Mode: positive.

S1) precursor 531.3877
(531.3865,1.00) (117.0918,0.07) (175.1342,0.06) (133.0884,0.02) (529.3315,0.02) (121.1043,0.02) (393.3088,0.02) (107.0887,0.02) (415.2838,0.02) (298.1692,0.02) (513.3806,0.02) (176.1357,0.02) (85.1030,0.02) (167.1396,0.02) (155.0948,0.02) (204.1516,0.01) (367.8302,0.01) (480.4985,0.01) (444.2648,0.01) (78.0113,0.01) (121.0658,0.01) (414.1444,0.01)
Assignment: Ion formula probably C27H56NaO8+. This ion alone may not settle the call. RT = 7.0 min

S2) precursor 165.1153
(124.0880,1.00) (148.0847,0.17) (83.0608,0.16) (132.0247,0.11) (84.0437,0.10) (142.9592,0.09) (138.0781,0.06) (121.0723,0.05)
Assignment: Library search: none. Formula: undetermined. Low-mass fragments fit 83.0608 C4H7N2+. RT = 9.0 min

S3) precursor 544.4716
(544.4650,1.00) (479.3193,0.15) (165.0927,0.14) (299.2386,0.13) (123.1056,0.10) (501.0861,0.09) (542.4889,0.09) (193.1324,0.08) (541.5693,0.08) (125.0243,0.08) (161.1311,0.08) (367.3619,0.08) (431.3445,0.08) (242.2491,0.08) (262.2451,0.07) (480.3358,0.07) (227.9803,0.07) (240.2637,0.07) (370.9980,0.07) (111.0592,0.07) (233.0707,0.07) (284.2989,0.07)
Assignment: The ion is C33H63NNaO3+. This ion alone may not settle the call. RT = 9.2 min

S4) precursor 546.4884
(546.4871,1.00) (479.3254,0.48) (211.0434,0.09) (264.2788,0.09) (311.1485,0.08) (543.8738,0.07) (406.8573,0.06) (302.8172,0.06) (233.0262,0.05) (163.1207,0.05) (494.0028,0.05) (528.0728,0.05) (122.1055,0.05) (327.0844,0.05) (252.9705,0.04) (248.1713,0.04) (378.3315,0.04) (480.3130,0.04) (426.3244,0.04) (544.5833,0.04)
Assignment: Ion formula probably C33H65NNaO3+. This ion alone may not settle the call. RT = 9.5 min

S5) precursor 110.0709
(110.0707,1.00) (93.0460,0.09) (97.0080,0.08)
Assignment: The ion is C5H8N3+. A better scan would help confirm this. RT = 9.5 min

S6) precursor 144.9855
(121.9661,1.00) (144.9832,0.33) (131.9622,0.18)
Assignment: Ion formula probably C5H2N2NaS+. Much of the strong signal is not assigned to this ion. RT = 10.5 min

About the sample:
Source: Homo sapiens
MS platform: maXis impact HD
Material: stool (fecal swab)
Extract: 90% ethanol-water
Method: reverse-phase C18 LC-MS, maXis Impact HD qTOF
Dataset: American Gut Phase 1 - Metabolomics
Keywords: human, stool, fecal, metabolome
MassIVE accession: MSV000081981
